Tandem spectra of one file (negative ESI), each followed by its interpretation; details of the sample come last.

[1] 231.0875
96.9602   154
167.0717   175 "C9H11O3- (CH2O2 + H2O lost)"
183.0665   175 "C9H11O4- (CH4O2 lost)"
185.0822   123 "C9H13O4- (CH2O2 lost)"
201.0772   895 "C9H13O5- (CH2O lost)"
213.0772   882 "C10H13O5- (H2O lost)"
215.0926   999
216.0959   108
229.0718   418
231.0874   450 "C10H15O6- precursor"
Result: Best ion formula, uncertain: C10H15O6-.

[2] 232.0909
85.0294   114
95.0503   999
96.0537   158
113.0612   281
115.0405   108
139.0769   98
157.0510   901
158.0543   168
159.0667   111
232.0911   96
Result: Best ion formula, uncertain: C10H15O6-. The selected precursor is its M+1 isotope peak.

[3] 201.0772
96.9602   146
116.9290   64
145.0510   170 "C6H9O4- (C3H4O lost)"
167.0717   132
171.0667   63 "C8H11O4- (CH2O lost)"
183.0665   105 "C9H11O4- (H2O lost)"
185.0822   95
187.0615   66 "C8H11O5- (CH2 lost)"
199.0616   66
201.0772   999 "C9H13O5- precursor"
Result: Best ion formula, uncertain: C9H13O5-.

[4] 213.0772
96.9602   171
116.9290   71
145.0510   474 "C6H9O4- (C4H4O lost)"
167.0717   88 "C9H11O3- (CH2O2 lost)"
171.0667   87 "C8H11O4- (C2H2O lost)"
183.0666   66 "C9H11O4- (CH2O lost)"
185.0822   83 "C9H13O4- (CO lost)"
199.0616   119 "C9H11O5- (CH2 lost)"
201.0772   577
213.0772   999 "C10H13O5- precursor"
Result: Best ion formula, uncertain: C10H13O5-.

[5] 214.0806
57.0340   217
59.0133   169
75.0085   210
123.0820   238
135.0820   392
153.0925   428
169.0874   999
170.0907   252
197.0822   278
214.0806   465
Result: C10H13O5-; most likely C10H14O5 as [M-H]-. No structure assigned. The selected precursor is its M+1 isotope peak.

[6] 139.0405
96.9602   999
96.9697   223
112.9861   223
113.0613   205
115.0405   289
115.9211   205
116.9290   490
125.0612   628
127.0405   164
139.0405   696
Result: Best ion formula, uncertain: C7H7O3-. Some main peaks are unassigned, so the spectrum may be mixed.

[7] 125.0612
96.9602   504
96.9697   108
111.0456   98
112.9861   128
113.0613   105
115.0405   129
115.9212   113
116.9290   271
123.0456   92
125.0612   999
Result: Best ion formula, uncertain: C7H9O2-. Some main peaks are unassigned, so the spectrum may be mixed.

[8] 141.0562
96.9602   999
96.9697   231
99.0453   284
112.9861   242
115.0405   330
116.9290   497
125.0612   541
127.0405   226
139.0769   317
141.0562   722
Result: Best ion formula, uncertain: C7H9O3-.

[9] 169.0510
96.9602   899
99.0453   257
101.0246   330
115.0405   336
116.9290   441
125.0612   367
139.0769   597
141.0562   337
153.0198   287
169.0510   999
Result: Best ion formula, uncertain: C8H9O4-.

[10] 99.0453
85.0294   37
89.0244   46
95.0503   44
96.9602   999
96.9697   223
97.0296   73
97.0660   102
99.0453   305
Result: Best ion formula, uncertain: C5H7O2-. Some main peaks are unassigned, so the spectrum may be mixed.

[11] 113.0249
57.0341   132 "C3H5O- (C2O2 lost)"
67.0185   43 "C4H3O- (CH2O2 lost)"
68.9954   120
69.0342   59 "C4H5O- (CO2 lost)"
71.0135   38
83.0137   109 "C4H3O2- (CH2O lost)"
85.0294   999 "C4H5O2- (CO lost)"
86.0327   35
113.0249   491 "C5H5O3- precursor"
Result: C5H5O3-; most likely C5H6O3 as [M-H]-. No structure assigned.
Structure candidates for C5H6O3 [M-H]-, most likely first: CC1=C(O)C(=O)CO1 0.39 | 2-methyloxolane-3,4-dione, CC1OCC(=O)C1=O 0.06 | 3-hydroxy-2H-pyran-5-one, O=C1C=C(O)COC1 0.04 | other 0.51

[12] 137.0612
57.0340   525 "C3H5O- (C5H4O lost)"
81.0344   198 "C5H5O- (C3H4O lost)"
93.0346   336 "C6H5O- (C2H4O lost)"
95.0503   533 "C6H7O- (C2H2O lost)"
109.0299   738 "C6H5O2- (C2H4 lost)"
122.0378   705 "C7H6O2-•"
137.0612   999 "C8H9O2- precursor"
Result: C8H9O2-; most likely C8H10O2 as [M-H]-. No structure assigned.

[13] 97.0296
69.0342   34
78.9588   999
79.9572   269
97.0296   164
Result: Best ion formula, uncertain: C5H5O2-. May be an in-source fragment.

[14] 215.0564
57.0340   44 "C3H5O-"
59.0133   999 "C2H3O2-"
97.0297   71 "C5H5O2-"
101.0610   38
135.0821   57
137.0612   498 "C8H9O2- (CH2O4 lost)"
145.0510   49 "C6H9O4- (C3H2O2 lost)"
153.0924   79
173.0459   44 "C7H9O5- (C2H2O lost)"
197.0822   235
Result: Best ion formula, uncertain: C9H11O6-.

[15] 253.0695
57.0340   41 "C3H5O-"
71.0499   74 "C4H7O-"
83.0502   47 "C5H7O-"
97.0295   28
115.0405   999 "C5H7O3-"
127.0405   85 "C6H7O3-"
167.0718   57 "C9H11O3- (CH3NaO3 lost)"
185.0822   745 "C9H13O4- (CHNaO2 lost)"
186.0858   38
253.0693   43 "C10H14NaO6- precursor"
Result: C10H14NaO6-; most likely C9H14O4 as [M-H+HCOONa]-. No structure assigned. Another ion of the same compound would help confirm this.
